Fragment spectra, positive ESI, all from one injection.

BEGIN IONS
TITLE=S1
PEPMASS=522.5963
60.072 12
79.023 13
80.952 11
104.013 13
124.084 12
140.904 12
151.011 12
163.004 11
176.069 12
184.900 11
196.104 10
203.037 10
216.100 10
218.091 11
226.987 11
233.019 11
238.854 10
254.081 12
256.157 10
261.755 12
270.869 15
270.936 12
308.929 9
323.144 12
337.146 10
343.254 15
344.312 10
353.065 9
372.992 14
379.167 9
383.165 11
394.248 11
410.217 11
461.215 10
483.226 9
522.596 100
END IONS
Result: Ion formula probably C36H76N+. Much of the strong signal is not assigned to this ion. It comes off at 10.4 min.

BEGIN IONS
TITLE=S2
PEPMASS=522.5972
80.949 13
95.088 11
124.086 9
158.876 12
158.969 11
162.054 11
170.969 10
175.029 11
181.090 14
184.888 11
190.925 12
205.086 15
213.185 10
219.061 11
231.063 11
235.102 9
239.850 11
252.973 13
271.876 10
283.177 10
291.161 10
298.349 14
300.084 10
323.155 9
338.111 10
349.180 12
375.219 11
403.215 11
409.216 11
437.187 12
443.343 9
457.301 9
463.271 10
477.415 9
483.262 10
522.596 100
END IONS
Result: Ion formula probably C36H76N+. A better scan would help confirm this. Much of the strong signal is not assigned to this ion. It comes off at 10.4 min.

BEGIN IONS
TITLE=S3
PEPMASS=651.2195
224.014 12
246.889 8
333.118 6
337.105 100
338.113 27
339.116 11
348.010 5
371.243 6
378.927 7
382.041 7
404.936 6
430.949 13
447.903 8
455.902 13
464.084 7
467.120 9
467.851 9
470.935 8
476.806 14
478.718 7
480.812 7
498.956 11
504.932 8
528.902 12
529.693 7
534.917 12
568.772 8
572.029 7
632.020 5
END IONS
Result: Ion formula probably C36H36NaO10+. Estimated probability 0.59. It comes off at 2.5 min.

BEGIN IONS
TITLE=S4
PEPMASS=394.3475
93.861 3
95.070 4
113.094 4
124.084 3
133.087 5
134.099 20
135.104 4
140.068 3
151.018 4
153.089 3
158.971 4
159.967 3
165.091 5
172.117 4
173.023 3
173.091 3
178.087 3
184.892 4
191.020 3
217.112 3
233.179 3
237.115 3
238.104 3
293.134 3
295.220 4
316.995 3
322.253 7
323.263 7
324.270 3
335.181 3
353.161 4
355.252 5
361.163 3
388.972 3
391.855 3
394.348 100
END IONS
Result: Ion formula probably C28H44N+. This spectrum alone may not be enough to confirm it. It comes off at 9.8 min.

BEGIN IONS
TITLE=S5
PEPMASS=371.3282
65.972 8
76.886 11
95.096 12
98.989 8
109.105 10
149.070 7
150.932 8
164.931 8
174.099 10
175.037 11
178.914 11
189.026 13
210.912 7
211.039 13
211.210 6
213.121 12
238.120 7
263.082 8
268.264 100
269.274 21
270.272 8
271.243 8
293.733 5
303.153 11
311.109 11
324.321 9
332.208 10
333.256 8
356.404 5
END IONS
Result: Ion formula probably C21H43N2O3+. A better scan would help confirm this. Much of the strong signal is not assigned to this ion. It comes off at 5.7 min.

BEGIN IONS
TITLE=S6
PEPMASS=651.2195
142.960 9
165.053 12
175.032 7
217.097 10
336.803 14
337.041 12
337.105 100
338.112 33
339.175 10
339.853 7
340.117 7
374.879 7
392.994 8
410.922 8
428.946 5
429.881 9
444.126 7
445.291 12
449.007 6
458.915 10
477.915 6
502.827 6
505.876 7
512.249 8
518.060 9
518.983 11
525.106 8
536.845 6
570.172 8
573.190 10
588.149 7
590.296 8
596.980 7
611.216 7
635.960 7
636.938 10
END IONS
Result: Fragments: 339.175 C25H23O+, 337.105 C18H18NaO5+. Ion formula probably C36H36NaO10+. Estimated probability 0.61. It comes off at 3.2 min.

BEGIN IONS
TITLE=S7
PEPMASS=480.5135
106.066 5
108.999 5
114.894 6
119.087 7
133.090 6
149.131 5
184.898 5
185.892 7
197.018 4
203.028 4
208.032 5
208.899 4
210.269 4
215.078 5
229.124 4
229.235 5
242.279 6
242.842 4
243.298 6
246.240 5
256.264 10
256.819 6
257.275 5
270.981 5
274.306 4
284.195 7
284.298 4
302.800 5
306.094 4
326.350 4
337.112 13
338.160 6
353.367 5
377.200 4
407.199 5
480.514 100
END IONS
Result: Ion formula probably C32H66NO+. A better scan would help confirm this. It comes off at 9.7 min.

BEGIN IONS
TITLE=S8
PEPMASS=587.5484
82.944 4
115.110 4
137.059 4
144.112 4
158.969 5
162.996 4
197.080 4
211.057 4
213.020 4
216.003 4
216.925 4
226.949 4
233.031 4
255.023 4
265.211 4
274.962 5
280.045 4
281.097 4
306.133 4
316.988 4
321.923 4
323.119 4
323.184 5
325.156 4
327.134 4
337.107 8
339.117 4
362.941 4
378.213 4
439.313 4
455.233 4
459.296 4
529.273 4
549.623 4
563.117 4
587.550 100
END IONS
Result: Ion formula probably C36H72N2NaO2+. This ion alone may not settle the call. It comes off at 10.4 min.

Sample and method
Acquired on: maXis
Method: maXis QTOF
Run type: blank
Project: Coral Interface Metabolomics
MassIVE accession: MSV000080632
